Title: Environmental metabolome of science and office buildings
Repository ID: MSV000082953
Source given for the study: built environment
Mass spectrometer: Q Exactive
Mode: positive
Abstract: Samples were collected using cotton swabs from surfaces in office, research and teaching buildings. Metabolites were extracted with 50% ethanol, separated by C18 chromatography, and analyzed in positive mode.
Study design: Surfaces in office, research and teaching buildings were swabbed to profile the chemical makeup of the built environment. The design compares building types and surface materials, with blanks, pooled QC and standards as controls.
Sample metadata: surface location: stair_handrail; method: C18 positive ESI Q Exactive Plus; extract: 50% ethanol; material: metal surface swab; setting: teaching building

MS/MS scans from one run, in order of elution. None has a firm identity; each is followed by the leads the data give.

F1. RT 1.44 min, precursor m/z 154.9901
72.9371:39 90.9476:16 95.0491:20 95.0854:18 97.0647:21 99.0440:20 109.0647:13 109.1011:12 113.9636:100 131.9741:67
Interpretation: Likely iron adduct ion: FeC4H7N2O+.

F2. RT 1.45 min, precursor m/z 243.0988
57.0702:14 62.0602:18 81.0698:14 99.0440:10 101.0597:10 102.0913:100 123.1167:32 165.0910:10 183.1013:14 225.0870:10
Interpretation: The ion is C8H20O6P+. A better scan would help confirm this. Some main peaks are unassigned, so the spectrum may be mixed.

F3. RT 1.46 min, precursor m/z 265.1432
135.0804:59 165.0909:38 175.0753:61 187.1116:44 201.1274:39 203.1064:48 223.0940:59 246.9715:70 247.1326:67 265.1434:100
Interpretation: Mass differences fit H2O to 247.1326, CH2O2 + H2O to 201.1274. Small ions: 135.0804 C9H11O+. No formula scored well. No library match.

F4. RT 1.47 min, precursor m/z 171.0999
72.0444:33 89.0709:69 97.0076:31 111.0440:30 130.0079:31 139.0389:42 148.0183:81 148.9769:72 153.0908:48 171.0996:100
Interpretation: Tentative composition C12H12N+. What was isolated is the M+1 isotope of that ion.

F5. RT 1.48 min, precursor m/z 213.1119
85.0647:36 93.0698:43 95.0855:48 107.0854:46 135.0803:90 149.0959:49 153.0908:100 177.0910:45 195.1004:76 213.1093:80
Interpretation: Mass differences fit H2O to 195.1004, 2 H2O to 177.0910, C2H4O2 to 153.0908, CH2O2 + H2O to 149.0959. Small ions: 149.0959 C10H13O+, 135.0803 C9H11O+, 107.0854 C8H11+, 95.0855 C7H11+, 93.0698 C7H9+, 85.0647 C5H9O+. No formula scored well. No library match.

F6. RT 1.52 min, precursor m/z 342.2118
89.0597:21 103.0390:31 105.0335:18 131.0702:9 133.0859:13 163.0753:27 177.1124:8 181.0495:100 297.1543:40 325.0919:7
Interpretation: C14H32NO8+; most likely C14H28O8 as [M+NH4]+. No structure assigned.
Ranked candidates for C14H28O8 [M+NH4]+: 0.12 CCOC(=O)COCCOCCOCCOCCOCCO; 0.88 not listed
Peaks: 297.1543: C12H25O8+; 181.0495: C9H9O4+; 177.1124: C8H17O4+; 163.0753: C10H11O2+; 133.0859: C6H13O3+; 131.0702: C6H11O3+; 105.0335: C7H5O+; 103.0390: C4H7O3+; 89.0597: C4H9O2+

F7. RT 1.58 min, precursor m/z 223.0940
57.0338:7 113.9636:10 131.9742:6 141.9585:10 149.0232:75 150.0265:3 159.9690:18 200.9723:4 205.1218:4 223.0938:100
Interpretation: The ion is C10H16NaO4+. This ion alone may not settle the call.

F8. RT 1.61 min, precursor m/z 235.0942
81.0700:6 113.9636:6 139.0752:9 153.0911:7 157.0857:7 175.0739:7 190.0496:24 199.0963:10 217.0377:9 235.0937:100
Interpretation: C11H16NaO4+; most likely C11H16O4 as [M+Na]+. No structure assigned. A better scan would help confirm this.
Peaks: 235.0937: precursor; 199.0963: C10H15O4+; 157.0857: C8H13O3+; 153.0911: C9H13O2+; 139.0752: C8H11O2+; 81.0700: C6H9+

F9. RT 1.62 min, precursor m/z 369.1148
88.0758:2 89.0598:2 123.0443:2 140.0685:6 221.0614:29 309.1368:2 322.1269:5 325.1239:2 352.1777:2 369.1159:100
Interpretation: Tentative composition C15H22NaO9+. A better scan would help confirm this.

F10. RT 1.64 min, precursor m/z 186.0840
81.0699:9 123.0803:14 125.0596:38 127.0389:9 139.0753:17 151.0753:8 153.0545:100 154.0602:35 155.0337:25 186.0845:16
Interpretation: Likely 3,4,5-Trimethoxyphenol, COc1cc(O)cc(OC)c1OC or a close isomer (C9H12O4, [M+H]+). Class: Phenols. What was isolated is the M+1 isotope of that ion.

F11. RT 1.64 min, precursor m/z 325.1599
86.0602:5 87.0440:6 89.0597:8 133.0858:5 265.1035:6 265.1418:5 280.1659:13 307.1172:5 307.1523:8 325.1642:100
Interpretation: Small ions: 133.0858 C6H13O3+, 89.0597 C4H9O2+, 87.0440 C4H7O2+, 86.0602 C4H8NO+. No formula scored well. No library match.

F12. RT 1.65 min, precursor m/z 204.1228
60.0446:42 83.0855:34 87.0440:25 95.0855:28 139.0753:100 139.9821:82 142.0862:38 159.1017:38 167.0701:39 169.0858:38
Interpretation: The ion is C9H18NO4+. A better scan would help confirm this.
Peaks: 169.0858: C9H13O3+; 159.1017: C8H15O3+; 139.0753: C8H11O2+; 95.0855: C7H11+; 87.0440: C4H7O2+; 83.0855: C6H11+

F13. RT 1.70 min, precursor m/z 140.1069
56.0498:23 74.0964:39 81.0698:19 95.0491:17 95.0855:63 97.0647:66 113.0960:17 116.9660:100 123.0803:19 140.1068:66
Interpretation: The ion is C8H14NO+.
Peaks: 140.1068: precursor; 123.0803: C8H11O+; 113.0960: C7H13O+; 97.0647: C6H9O+; 95.0855: C7H11+; 95.0491: C6H7O+; 81.0698: C6H9+; 74.0964: C4H12N+; 56.0498: C3H6N+

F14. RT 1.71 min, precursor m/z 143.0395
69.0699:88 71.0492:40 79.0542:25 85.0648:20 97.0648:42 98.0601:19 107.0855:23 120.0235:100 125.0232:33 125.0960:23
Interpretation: Small ions: 98.0601 C5H8NO+, 97.0648 C6H9O+, 79.0542 C6H7+, 71.0492 C4H7O+, 69.0699 C5H9+. No formula scored well. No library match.

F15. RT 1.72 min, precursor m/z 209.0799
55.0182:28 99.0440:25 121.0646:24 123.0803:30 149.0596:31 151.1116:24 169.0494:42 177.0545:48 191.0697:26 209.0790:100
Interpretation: Mass differences fit H2O to 191.0697, CH4O to 177.0545, C2H4O2 to 149.0596, C3H2O3 to 123.0803. Small ions: 169.0494 C8H9O4+, 123.0803 C8H11O+, 121.0646 C8H9O+, 99.0440 C5H7O2+, 55.0182 C3H3O+. No formula scored well. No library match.

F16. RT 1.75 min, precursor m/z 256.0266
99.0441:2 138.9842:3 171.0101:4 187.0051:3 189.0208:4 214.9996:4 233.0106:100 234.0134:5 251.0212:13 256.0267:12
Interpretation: Likely iron adduct ion: FeC9H14NO4+.

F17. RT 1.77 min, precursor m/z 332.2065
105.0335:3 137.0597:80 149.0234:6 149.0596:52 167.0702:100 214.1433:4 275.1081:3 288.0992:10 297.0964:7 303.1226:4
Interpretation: C16H30NO6+; most likely C16H26O6 as [M+NH4]+. No structure assigned. A better scan would help confirm this.
Peaks: 167.0702: C9H11O3+; 149.0596: C9H9O2+; 149.0234: C8H5O3+; 137.0597: C8H9O2+

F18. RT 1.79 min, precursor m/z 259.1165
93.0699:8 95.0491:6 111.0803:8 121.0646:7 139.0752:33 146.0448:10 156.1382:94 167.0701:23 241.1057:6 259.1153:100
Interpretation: Small ions: 121.0646 C8H9O+, 111.0803 C7H11O+, 95.0491 C6H7O+, 93.0699 C7H9+. No formula scored well. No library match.

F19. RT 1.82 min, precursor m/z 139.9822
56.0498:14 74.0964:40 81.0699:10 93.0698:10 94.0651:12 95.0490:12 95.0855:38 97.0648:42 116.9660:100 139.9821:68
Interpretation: No formula scored well. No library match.

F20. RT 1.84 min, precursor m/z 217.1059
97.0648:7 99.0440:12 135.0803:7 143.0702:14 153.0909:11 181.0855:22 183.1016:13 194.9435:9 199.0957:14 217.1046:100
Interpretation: Mass differences fit H2O to 199.0957, 2 H2O to 181.0855, CH2O2 + H2O to 153.0909. Small ions: 143.0702 C7H11O3+, 99.0440 C5H7O2+, 97.0648 C6H9O+. No formula scored well. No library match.

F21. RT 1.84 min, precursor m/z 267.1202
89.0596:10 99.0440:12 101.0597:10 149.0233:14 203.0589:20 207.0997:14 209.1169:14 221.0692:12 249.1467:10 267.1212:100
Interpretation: C12H20NaO5+; most likely C12H20O5 as [M+Na]+. No structure assigned. A better scan would help confirm this.
Peaks: 267.1212: precursor; 209.1169: C12H17O3+; 207.0997: C10H16NaO3+; 101.0597: C5H9O2+; 99.0440: C5H7O2+; 89.0596: C4H9O2+

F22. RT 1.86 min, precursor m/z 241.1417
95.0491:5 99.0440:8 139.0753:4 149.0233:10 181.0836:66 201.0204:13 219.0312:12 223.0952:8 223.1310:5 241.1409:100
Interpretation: Small ions: 139.0753 C8H11O2+, 99.0440 C5H7O2+, 95.0491 C6H7O+. No formula scored well. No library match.

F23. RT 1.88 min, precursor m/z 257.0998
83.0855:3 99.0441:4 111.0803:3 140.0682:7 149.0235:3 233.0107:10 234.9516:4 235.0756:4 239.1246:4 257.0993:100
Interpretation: Tentative composition C10H18NaO6+. This ion alone may not settle the call.

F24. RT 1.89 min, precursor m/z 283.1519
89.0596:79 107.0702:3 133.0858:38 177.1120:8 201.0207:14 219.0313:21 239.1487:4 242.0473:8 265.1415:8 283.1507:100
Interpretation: Small ions: 133.0858 C6H13O3+, 89.0596 C4H9O2+. Formula candidates: C13H24NaO5+, score 0.11. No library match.

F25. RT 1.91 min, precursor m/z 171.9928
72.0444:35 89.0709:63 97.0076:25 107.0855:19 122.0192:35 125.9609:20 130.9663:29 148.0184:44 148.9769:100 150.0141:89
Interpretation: Likely inorganic or metal-containing ion. A better scan would help confirm this.

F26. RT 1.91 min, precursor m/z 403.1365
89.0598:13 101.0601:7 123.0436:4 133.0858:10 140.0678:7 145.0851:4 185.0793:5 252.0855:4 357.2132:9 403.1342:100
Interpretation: Small ions: 133.0858 C6H13O3+, 123.0436 C7H7O2+, 101.0601 C5H9O2+, 89.0598 C4H9O2+. No formula scored well. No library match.

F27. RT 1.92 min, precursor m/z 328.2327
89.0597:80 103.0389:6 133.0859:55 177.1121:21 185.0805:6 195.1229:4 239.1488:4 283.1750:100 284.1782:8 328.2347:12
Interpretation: Tentatively CCOCCOCCOCCOCCOCCOCCO (C14H30O7, [M+NH4]+).
Ranked candidates for C14H30O7 [M+NH4]+: 0.62 CCOCCOCCOCCOCCOCCOCCO; 0.38 not listed
Peaks: 328.2347: precursor; 283.1750: C12H27O7+; 239.1488: C10H23O6+; 177.1121: C8H17O4+; 133.0859: C6H13O3+; 103.0389: C4H7O3+; 89.0597: C4H9O2+

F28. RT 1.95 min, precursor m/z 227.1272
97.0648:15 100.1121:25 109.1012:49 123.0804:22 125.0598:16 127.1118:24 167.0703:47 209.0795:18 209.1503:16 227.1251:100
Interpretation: Small ions: 167.0703 C9H11O3+, 127.1118 C8H15O+, 125.0598 C7H9O2+, 123.0804 C8H11O+, 109.1012 C8H13+, 97.0648 C6H9O+. No formula scored well. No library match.

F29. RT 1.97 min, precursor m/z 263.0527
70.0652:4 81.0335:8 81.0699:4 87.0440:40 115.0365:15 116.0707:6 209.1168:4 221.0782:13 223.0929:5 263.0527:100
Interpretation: Small ions: 116.0707 C5H10NO2+, 87.0440 C4H7O2+, 81.0699 C6H9+, 81.0335 C5H5O+, 70.0652 C4H8N+. No formula scored well. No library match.

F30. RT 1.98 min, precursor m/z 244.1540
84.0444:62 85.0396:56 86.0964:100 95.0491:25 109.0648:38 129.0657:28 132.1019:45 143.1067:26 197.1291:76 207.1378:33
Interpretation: Tentative composition C12H22NO4+.
Peaks: 143.1067: C8H15O2+; 132.1019: C6H14NO2+; 109.0648: C7H9O+; 95.0491: C6H7O+; 86.0964: C5H12N+; 84.0444: C4H6NO+

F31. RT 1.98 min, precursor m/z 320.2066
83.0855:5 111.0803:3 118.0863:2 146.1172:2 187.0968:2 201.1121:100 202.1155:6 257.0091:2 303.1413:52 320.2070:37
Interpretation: C15H30NO6+; most likely C15H26O6 as [M+NH4]+. No structure assigned. A better scan would help confirm this.
Peaks: 320.2070: precursor; 201.1121: C10H17O4+; 83.0855: C6H11+

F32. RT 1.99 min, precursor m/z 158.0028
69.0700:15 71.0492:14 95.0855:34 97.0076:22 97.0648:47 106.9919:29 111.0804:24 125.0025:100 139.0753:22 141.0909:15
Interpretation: No formula scored well. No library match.

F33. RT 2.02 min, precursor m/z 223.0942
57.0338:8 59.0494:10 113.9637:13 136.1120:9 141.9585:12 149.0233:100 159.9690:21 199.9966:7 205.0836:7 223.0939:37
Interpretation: The ion is C10H16NaO4+. This ion alone may not settle the call. Some main peaks are unassigned, so the spectrum may be mixed.

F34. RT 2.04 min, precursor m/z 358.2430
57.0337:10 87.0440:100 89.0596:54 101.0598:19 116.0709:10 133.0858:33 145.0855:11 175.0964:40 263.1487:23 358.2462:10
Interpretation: Tentative composition C15H36NO8+.
Peaks: 358.2462: precursor; 263.1487: C12H23O6+; 175.0964: C8H15O4+; 145.0855: C7H13O3+; 133.0858: C6H13O3+; 101.0598: C5H9O2+; 89.0596: C4H9O2+; 87.0440: C4H7O2+; 57.0337: C3H5O+
